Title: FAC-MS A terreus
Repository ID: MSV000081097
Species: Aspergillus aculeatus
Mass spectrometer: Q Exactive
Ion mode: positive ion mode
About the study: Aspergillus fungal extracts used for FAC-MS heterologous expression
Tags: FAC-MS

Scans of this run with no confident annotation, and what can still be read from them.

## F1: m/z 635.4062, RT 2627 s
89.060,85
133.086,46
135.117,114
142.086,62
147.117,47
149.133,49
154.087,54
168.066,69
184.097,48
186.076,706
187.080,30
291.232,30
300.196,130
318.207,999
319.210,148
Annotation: The ion at 318.207 would be the monomer if this is a proton-bound dimer. Fragments with one fitting formula: 89.060 C4H9O2+.

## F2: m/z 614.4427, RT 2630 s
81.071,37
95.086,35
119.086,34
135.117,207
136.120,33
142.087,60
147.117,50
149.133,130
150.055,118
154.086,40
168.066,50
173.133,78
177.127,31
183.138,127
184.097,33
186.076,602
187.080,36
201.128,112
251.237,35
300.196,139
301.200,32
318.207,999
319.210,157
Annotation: Fragments with one fitting formula: 149.133 C11H17+.

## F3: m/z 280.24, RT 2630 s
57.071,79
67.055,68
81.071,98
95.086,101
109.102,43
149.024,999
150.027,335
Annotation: Fragments with one fitting formula: 95.086 C7H11+, 81.071 C6H9+, 67.055 C5H7+, 57.071 C4H9+.

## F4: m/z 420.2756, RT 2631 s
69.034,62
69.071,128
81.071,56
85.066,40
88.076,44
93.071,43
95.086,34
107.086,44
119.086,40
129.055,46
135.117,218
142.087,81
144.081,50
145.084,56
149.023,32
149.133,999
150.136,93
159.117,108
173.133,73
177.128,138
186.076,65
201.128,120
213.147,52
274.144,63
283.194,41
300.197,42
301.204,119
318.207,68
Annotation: Fragments with one fitting formula: 159.117 C12H15+, 149.133 C11H17+, 81.071 C6H9+, 69.071 C5H9+, 69.034 C4H5O+.

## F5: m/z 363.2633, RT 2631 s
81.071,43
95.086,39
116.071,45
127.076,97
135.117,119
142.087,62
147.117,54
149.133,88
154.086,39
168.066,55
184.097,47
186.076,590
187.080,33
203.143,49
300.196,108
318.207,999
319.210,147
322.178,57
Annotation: Fragments with one fitting formula: 149.133 C11H17+, 147.117 C11H15+, 142.087 C7H12NO2+, 127.076 C7H11O2+.

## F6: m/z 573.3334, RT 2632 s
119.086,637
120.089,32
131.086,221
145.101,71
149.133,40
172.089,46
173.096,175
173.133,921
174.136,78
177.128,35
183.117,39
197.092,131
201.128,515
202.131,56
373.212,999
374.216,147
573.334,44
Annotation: Fragments with one fitting formula: 145.101 C11H13+, 131.086 C10H11+, 119.086 C9H11+.

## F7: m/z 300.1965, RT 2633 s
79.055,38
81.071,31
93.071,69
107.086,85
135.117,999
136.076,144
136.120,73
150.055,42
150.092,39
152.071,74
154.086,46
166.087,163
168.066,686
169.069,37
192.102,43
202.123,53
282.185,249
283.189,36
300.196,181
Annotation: Fragments with one fitting formula: 107.086 C8H11+, 93.071 C7H9+.

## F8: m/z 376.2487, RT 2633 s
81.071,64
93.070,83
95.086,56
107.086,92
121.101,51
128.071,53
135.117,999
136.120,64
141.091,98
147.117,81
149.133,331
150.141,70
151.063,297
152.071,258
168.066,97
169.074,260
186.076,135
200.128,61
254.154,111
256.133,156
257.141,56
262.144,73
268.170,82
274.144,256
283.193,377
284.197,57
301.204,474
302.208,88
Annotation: Fragments with one fitting formula: 149.133 C11H17+, 147.117 C11H15+, 121.101 C9H13+, 107.086 C8H11+, 95.086 C7H11+, 93.070 C7H9+, 81.071 C6H9+.
